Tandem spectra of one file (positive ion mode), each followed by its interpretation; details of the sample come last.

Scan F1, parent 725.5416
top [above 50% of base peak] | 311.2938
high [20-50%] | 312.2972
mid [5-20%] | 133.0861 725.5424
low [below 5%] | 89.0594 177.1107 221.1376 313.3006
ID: Tentatively CCCCCCCCCCCCCCCCCC(=O)OCCOCCOCCOCCOCCOCCOCCOCCOCCOCCO or a related isomer (C38H76O12, [M+H]+). tR 7.9 min.
Annotated peaks: 725.5424 = C38H77O12+ precursor; 311.2938 = C20H39O2+; 133.0861 = C6H13O3+; 89.0594 = C4H9O2+
Chance of each structure for C38H76O12 [M+H]+: CCCCCCCCCCCCCCCCCC(=O)OCCOCCOCCOCCOCCOCCOCCOCCOCCOCCO: 58%; other: 42%

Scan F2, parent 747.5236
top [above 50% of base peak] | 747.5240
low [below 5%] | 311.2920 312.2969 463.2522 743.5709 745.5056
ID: Tentative composition C38H76NaO12+. tR 7.9 min.

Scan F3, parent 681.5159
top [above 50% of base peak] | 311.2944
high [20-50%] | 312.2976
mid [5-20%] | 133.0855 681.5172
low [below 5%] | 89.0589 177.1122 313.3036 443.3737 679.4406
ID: Tentatively CCCCCCCCCCCCCCCCCC(=O)OCCOCCOCCOCCOCCOCCOCCOCCOCCO or a related isomer (C36H72O11, [M+H]+). Likely class: Fatty Acyls. tR 7.9 min.
Annotated peaks: 681.5172 = C36H73O11+ precursor; 311.2944 = C20H39O2+; 177.1122 = C8H17O4+; 133.0855 = C6H13O3+
Chance of each structure for C36H72O11 [M+H]+: CCCCCCCCCCCCCCCCCC(=O)OCCOCCOCCOCCOCCOCCOCCOCCOCCO: 67%; other: 33%

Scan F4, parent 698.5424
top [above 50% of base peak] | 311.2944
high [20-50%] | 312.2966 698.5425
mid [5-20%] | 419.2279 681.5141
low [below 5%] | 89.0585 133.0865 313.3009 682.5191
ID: [M+NH4]+ of C36H72O11; probably CCCCCCCCCCCCCCCCCC(=O)OCCOCCOCCOCCOCCOCCOCCOCCOCCO or a near isomer. Likely class: Fatty Acyls. tR 7.9 min.
Annotated peaks: 698.5425 = C36H76NO11+ precursor; 681.5141 = C36H73O11+ (NH3 lost); 311.2944 = C20H39O2+; 133.0865 = C6H13O3+
Chance of each structure for C36H72O11 [M+NH4]+: CCCCCCCCCCCCCCCCCC(=O)OCCOCCOCCOCCOCCOCCOCCOCCOCCO: 70%; other: 30%

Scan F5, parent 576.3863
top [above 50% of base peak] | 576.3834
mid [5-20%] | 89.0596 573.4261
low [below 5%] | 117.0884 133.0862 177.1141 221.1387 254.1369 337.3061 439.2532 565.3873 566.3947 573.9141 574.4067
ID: By mass alone: 133.0862 C6H13O3+, 89.0596 C4H9O2+. Often a marker: 133.0862 (polyethylene glycol unit), 89.0596 (polyethylene glycol unit); isomers are possible. Formula: undetermined. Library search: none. tR 8.0 min.

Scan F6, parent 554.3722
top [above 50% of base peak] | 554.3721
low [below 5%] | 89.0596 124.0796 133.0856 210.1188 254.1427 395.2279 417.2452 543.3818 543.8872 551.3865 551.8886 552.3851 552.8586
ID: By mass alone: 133.0856 C6H13O3+, 89.0596 C4H9O2+. Often a marker: 133.0856 (polyethylene glycol unit), 89.0596 (polyethylene glycol unit); isomers are possible. Formula: undetermined. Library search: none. tR 8.1 min.

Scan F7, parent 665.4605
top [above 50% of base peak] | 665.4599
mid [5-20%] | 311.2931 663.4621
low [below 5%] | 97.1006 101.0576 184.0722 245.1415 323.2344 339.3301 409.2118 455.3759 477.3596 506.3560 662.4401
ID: By mass alone: 97.1006 C7H13+. Formula: undetermined. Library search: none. tR 8.1 min.

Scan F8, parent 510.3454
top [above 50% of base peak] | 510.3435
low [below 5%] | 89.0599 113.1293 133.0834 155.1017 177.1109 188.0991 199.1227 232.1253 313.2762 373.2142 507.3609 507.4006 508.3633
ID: Tentative composition C25H54NO5P2+. This scan alone may not settle the call. tR 8.1 min.

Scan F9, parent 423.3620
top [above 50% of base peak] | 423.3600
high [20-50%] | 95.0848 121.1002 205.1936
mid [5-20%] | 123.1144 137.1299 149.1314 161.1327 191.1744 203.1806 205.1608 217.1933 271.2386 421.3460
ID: The ion is C30H47O+. tR 8.1 min.

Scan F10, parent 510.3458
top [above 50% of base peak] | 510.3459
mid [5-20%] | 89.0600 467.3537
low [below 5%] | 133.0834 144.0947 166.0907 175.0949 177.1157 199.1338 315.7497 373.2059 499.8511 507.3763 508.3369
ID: Tentative composition C25H54NO5P2+. This scan alone may not settle the call. tR 8.1 min.

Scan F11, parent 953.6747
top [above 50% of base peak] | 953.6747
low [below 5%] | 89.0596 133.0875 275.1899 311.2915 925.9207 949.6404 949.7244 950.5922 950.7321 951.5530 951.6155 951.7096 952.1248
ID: Tentative composition C48H98NaO16+. This ion alone may not settle the call. tR 8.1 min.

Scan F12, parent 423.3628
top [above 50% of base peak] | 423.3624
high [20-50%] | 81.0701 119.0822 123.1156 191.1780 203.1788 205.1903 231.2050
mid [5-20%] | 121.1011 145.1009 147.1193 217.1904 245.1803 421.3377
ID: Tentative composition C30H47O+. tR 8.1 min.

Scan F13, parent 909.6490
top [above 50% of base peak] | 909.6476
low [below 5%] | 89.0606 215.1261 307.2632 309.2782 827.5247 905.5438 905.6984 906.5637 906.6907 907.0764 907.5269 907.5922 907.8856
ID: Tentative composition C46H94NaO15+. This ion alone may not settle the call. tR 8.1 min.

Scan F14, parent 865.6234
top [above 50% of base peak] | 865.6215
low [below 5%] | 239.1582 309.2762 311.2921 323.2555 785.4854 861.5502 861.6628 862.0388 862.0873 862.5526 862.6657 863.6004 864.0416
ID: Tentative composition C44H90NaO14+. This ion alone may not settle the call. tR 8.2 min.

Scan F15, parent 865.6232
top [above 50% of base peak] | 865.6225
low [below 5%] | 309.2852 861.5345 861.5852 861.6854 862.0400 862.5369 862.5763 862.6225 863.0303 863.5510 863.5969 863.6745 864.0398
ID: Tentative composition C44H90NaO14+. This ion alone may not settle the call. tR 8.2 min.
